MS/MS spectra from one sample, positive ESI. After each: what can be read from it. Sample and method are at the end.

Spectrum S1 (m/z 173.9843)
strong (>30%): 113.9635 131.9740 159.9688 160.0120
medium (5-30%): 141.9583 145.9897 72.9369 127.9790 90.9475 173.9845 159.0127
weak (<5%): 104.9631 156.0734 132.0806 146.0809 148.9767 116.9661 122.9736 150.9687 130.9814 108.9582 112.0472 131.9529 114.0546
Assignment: Likely inorganic or metal-containing ion. Confidence 0.80. tR 1547 s.

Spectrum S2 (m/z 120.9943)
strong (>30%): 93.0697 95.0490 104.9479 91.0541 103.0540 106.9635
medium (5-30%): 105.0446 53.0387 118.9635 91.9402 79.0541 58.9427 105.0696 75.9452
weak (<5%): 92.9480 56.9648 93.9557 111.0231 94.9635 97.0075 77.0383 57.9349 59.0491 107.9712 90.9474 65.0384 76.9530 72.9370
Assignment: Likely inorganic or metal-containing ion. A better scan would help confirm this. Confidence 0.78. tR 1547 s.

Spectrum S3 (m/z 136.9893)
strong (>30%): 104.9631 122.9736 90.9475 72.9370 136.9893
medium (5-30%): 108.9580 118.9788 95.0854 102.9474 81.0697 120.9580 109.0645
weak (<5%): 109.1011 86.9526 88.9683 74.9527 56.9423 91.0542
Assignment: Likely inorganic or metal-containing ion. Confidence 0.80. tR 1548 s.

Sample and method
Acquired on: Q Exactive HF
Study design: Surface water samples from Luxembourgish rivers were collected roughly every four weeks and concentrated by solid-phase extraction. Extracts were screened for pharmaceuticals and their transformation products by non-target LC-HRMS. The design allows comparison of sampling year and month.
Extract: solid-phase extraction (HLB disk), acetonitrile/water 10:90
Setting: river, Luxembourg monitoring
Method: LC-HRMS Q Exactive HF, positive mode
Material: river surface water
Data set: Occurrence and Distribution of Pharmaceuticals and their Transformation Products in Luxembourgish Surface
